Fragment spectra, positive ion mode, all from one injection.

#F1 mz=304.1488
strong (>30%): 72.081 [C4H10N+] 86.096 [C5H12N+] 143.118 [C7H15N2O+] 157.133 [C8H17N2O+]
medium (5-30%): 111.044 [C6H7O2+] 129.102 [C6H13N2O+] 159.076 [C6H11N2O3+] 173.128 [C8H17N2O2+] 187.072 [C7H11N2O4+] 229.070 [C10H13O6+ (C2H9N3 lost)]
Assignment: Ion C12H22N3O6+, likely [M+H]+ of C12H21N3O6; structure open. Confidence 0.86. It comes off at 0.5 min.

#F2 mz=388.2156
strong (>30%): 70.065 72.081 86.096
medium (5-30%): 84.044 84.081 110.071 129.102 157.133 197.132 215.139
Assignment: By mass alone: 86.096 C5H12N+, 84.081 C5H10N+, 84.044 C4H6NO+, 72.081 C4H10N+, 70.065 C4H8N+. It comes off at 0.7 min.

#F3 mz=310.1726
strong (>30%): 70.065 [C4H8N+] 72.081 [C4H10N+] 84.081 [C5H10N+] 86.096 [C5H12N+] 110.071 [C5H8N3+] 120.081 [C8H10N+] 166.086 [C9H12NO2+] 211.105 [C8H16N2NaO3+ (C5H9NO lost)] 294.132 310.172 [C13H25N3NaO4+ (precursor)]
Assignment: Ion formula probably C13H25N3NaO4+. This scan alone may not settle the call. Confidence 0.73. It comes off at 1.0 min.

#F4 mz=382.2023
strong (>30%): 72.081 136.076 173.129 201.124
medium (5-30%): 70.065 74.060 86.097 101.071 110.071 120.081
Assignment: By mass alone: 120.081 C8H10N+, 101.071 C4H9N2O+, 86.097 C5H12N+, 74.060 C3H8NO+, 72.081 C4H10N+, 70.065 C4H8N+. It comes off at 1.3 min.

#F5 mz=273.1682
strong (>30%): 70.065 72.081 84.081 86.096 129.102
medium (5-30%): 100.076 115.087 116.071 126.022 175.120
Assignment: By mass alone: 115.087 C5H11N2O+, 86.096 C5H12N+, 84.081 C5H10N+, 72.081 C4H10N+, 70.065 C4H8N+. It comes off at 1.3 min.

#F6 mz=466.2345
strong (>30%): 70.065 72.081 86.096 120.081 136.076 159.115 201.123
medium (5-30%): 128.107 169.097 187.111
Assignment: By mass alone: 120.081 C8H10N+, 86.096 C5H12N+, 72.081 C4H10N+, 70.065 C4H8N+. It comes off at 1.5 min.

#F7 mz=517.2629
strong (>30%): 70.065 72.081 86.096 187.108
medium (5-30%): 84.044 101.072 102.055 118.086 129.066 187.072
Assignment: By mass alone: 118.086 C5H12NO2+, 102.055 C4H8NO2+, 101.072 C4H9N2O+, 86.096 C5H12N+, 84.044 C4H6NO+, 72.081 C4H10N+, 70.065 C4H8N+. It comes off at 1.5 min.

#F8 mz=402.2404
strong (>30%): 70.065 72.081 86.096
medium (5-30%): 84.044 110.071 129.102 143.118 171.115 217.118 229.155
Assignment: By mass alone: 86.096 C5H12N+, 84.044 C4H6NO+, 72.081 C4H10N+, 70.065 C4H8N+. It comes off at 1.5 min.

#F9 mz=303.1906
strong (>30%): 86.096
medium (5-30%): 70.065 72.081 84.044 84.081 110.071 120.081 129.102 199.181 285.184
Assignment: Ranked ion formulas (unconfirmed): C14H27N2O5+ (75% of fragment height). Top candidate: [M+H]+ of C14H26N2O5. If C14H27N2O5+: peaks explained: 199.181 C11H23N2O+, 129.102 C6H13N2O+, 120.081 C8H10N+, 86.096 C5H12N+, 84.081 C5H10N+, 84.044 C4H6NO+, 72.081 C4H10N+, 70.065 C4H8N+. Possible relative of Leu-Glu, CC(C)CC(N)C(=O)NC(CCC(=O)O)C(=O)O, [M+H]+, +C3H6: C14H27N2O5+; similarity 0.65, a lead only. It comes off at 1.6 min.

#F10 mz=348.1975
strong (>30%): 70.065 [C4H8N+] 72.081 [C4H10N+] 86.096 [C5H12N+] 171.149 [C9H19N2O+]
medium (5-30%): 84.081 [C5H10N+] 110.071 [C5H8N3+] 120.081 [C8H10N+] 129.102 [C6H13N2O+] 199.144 [C10H19N2O2+] 215.139 [C10H19N2O3+]
Assignment: Ion C15H30N3O4S+, likely [M+H]+ of C15H29N3O4S; structure open. This scan alone may not settle the call. Confidence 0.82. It comes off at 1.7 min.
Candidates for C15H29N3O4S [M+H]+, with the chance of each: Val-Val-Met, CSCCC(NC(=O)C(NC(=O)C(N)C(C)C)C(C)C)C(=O)O: 44%; other: 56%

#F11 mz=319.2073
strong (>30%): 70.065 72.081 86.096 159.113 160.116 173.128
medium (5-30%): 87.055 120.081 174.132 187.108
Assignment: By mass alone: 87.055 C3H7N2O+, 86.096 C5H12N+, 72.081 C4H10N+, 70.065 C4H8N+. It comes off at 1.7 min.

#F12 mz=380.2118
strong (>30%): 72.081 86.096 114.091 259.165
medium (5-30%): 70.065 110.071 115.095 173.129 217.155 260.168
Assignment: Ion C16H31N2O8+, likely [M+H]+ of C16H30N2O8; structure open. What was isolated is the M+1 isotope of that ion. Confidence 0.80. It comes off at 1.8 min.

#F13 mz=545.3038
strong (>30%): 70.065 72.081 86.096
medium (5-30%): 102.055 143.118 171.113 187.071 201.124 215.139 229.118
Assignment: By mass alone: 102.055 C4H8NO2+, 86.096 C5H12N+, 72.081 C4H10N+, 70.065 C4H8N+. Ranked ion formulas (unconfirmed): C30H45N2O5S+ (96% of fragment height). It comes off at 2.0 min.

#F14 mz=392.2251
strong (>30%): 70.065 [C4H8N+] 72.081 [C4H10N+] 86.096 [C5H12N+] 120.081 [C8H10N+] 185.165
medium (5-30%): 116.071 [C5H10NO2+] 136.076 [C8H10NO+] 149.023 [C8H5O3+] 233.165 279.133
Assignment: Ion formula probably C22H34NO3S+. The call may need more than this one scan. Confidence 0.61. It comes off at 2.0 min.

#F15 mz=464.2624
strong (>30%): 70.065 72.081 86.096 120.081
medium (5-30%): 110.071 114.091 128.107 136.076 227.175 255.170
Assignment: By mass alone: 120.081 C8H10N+, 86.096 C5H12N+, 72.081 C4H10N+, 70.065 C4H8N+. It comes off at 2.2 min.

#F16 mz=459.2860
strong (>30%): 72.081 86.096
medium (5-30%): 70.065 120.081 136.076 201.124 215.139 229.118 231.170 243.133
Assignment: By mass alone: 120.081 C8H10N+, 86.096 C5H12N+, 72.081 C4H10N+, 70.065 C4H8N+. Ranked ion formulas (unconfirmed): C26H39N2O5+ (94% of fragment height). It comes off at 2.2 min.

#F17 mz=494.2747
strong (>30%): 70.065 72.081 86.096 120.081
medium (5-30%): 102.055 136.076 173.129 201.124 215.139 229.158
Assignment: By mass alone: 120.081 C8H10N+, 102.055 C4H8NO2+, 86.096 C5H12N+, 72.081 C4H10N+, 70.065 C4H8N+. It comes off at 2.3 min.

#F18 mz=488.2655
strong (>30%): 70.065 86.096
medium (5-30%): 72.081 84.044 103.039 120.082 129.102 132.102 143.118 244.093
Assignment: By mass alone: 103.039 C4H7O3+, 86.096 C5H12N+, 84.044 C4H6NO+, 72.081 C4H10N+, 70.065 C4H8N+. It comes off at 2.3 min.

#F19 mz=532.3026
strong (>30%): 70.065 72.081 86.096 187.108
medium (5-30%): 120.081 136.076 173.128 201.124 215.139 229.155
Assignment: By mass alone: 120.081 C8H10N+, 86.096 C5H12N+, 72.081 C4H10N+, 70.065 C4H8N+. It comes off at 2.3 min.

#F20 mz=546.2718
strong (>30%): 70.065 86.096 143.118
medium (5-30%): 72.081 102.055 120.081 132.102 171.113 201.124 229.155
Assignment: By mass alone: 120.081 C8H10N+, 102.055 C4H8NO2+, 86.096 C5H12N+, 72.081 C4H10N+, 70.065 C4H8N+. It comes off at 2.3 min.

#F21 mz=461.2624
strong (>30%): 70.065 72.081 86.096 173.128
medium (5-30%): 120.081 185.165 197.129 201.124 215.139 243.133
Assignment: By mass alone: 120.081 C8H10N+, 86.096 C5H12N+, 72.081 C4H10N+, 70.065 C4H8N+. It comes off at 2.5 min.

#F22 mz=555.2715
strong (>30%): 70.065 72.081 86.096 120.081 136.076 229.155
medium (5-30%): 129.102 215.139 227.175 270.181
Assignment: By mass alone: 120.081 C8H10N+, 86.096 C5H12N+, 72.081 C4H10N+, 70.065 C4H8N+. It comes off at 2.5 min.

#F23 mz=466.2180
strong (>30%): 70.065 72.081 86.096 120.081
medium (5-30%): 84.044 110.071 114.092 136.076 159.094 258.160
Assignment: By mass alone: 120.081 C8H10N+, 86.096 C5H12N+, 84.044 C4H6NO+, 72.081 C4H10N+, 70.065 C4H8N+. Ranked ion formulas (unconfirmed): C22H32N3O8+ (88% of fragment height). It comes off at 2.6 min.

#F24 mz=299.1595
strong (>30%): 70.065 [C4H8N+] 86.097 [C5H12N+] 140.071 [C7H10NO2+] 182.118 [C10H16NO2+]
medium (5-30%): 72.081 [C4H10N+] 84.081 [C5H10N+] 114.055 [C5H8NO2+] 159.119 253.155 253.195
Assignment: Ion formula probably C12H24N2NaO5+. This ion alone may not settle the call. Confidence 0.78. It comes off at 2.6 min.

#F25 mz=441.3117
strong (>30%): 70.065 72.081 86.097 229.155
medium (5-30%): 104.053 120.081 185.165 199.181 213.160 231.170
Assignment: By mass alone: 120.081 C8H10N+, 86.097 C5H12N+, 72.081 C4H10N+, 70.065 C4H8N+. Ranked ion formulas (unconfirmed): C27H41N2O3+ (90% of fragment height); C24H45N2O3S+ (97% of fragment height). It comes off at 2.7 min.

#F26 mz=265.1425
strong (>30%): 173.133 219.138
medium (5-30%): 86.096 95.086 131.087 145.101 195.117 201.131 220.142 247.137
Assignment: Losses from the precursor: CH2O2 to 219.138. By mass alone: 173.133 C13H17+, 145.101 C11H13+, 95.086 C7H11+, 86.096 C5H12N+. It comes off at 2.9 min.

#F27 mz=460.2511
strong (>30%): 180.102 [C10H14NO2+]
medium (5-30%): 70.065 [C4H8N+] 86.096 [C5H12N+] 126.022 [C2H8NO3S+] 157.061 181.105 208.064 [C7H14NO4S+] 335.236 [C24H31O+] 337.252 [C24H33O+] 460.252 [C26H38NO4S+ (precursor)]
Assignment: Ion formula probably C26H38NO4S+. Possibly formed in the source. Confidence 0.64. It comes off at 3.0 min.

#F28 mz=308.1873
strong (>30%): 59.050 [C3H7O+] 81.070 [C6H9+] 93.070 [C7H9+] 95.085 [C7H11+] 107.085 [C8H11+] 125.096 [C8H13O+] 150.055 [C8H8NO2+] 150.091 [C9H12NO+] 233.153 [C15H21O2+ (C2H5NO2 lost)] 289.153
Assignment: Ion formula probably C17H26NO4+. This ion alone may not settle the call. Confidence 0.68. It comes off at 3.0 min.

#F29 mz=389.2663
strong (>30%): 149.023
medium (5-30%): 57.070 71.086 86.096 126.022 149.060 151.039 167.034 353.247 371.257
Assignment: Losses from the precursor: 2 H2O to 353.247. By mass alone: 86.096 C5H12N+, 71.086 C5H11+, 57.070 C4H9+. It comes off at 3.0 min.

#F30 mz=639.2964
strong (>30%): 70.066 [C4H8N+] 86.097 [C5H12N+] 126.024 [C5H6N2S+•] 337.252 462.268
medium (5-30%): 227.144 [C16H19O+] 319.241 335.237 478.261 [C26H40NO5S+] 480.277 [C26H42NO5S+]
Assignment: Ion formula probably C28H51N2O10S2+. Confidence 0.59. It comes off at 3.0 min.
Candidates for C28H50N2O10S2 [M+H]+, with the chance of each: CC(CCC(=O)NCCS(=O)(=O)O)C1CCC2C3C(O)CC4CC(OS(=O)(=O)OCCN)CCC4(C)C3CC(O)C12C (in silico): 10%; other: 90%

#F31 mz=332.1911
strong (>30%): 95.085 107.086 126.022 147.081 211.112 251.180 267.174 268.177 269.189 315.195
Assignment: Ion formula probably C20H27O4+. What was isolated is the M+1 isotope of that ion. Confidence 0.64. It comes off at 3.3 min.

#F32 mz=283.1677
strong (>30%): 107.049 [C7H7O+] 131.086 [C10H11+] 133.065 [C9H9O+] 183.117 [C14H15+] 283.169 [C19H23O2+ (precursor)]
medium (5-30%): 81.070 [C6H9+] 95.086 [C7H11+] 145.102 [C11H13+] 147.080 [C10H11O+] 237.166
Assignment: The ion is C19H23O2+. This scan alone may not settle the call. Confidence 0.98. It comes off at 3.3 min.
Candidates, with the chance of each: 19-oxo-androst-4-ene-3,17-dione, CC12CCC3C(CCC4=CC(=O)CCC43C=O)C1CCC2=O as [M+H-H2O]+: 5%; 2,6,11-trimethylhexadeca-2,4,6,8,10,12,14-heptaenedial, CC(C=O)=CC=CC(C)=CC=CC=C(C)C=CC=CC=O as [M+H]+: 4%; Maracin A, C=CC=CCC=CCC=CCCC#COC=CCCC(=O)O as [M+H-H2O]+: 3%; other: 88%

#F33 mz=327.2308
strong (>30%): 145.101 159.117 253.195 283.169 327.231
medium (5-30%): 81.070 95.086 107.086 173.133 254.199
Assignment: By mass alone: 173.133 C13H17+, 159.117 C12H15+, 145.101 C11H13+, 107.086 C8H11+, 95.086 C7H11+, 81.070 C6H9+. It comes off at 3.5 min.

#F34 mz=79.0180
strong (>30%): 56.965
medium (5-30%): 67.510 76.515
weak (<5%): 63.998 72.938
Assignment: The ion is C5H3O+. Possibly formed in the source. Some main peaks are unassigned, so the spectrum may be mixed. It comes off at 3.8 min.

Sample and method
Organism or sample type: Mus musculus
Instrument: Q-Exactive
Preparation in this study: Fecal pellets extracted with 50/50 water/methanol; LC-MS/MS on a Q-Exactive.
Run details: setting: On counter; cage: 3; extract: 50/50 water/methanol; time: collection 7; genotype: LDLR knockout; latitude and longitude as deposited: 32.84 N, 117.26 W; material: feces; dose: 8 weeks; medium: high-fat diet; treatment: room air control
Project: Mouse Fecal Metabolites
Accession: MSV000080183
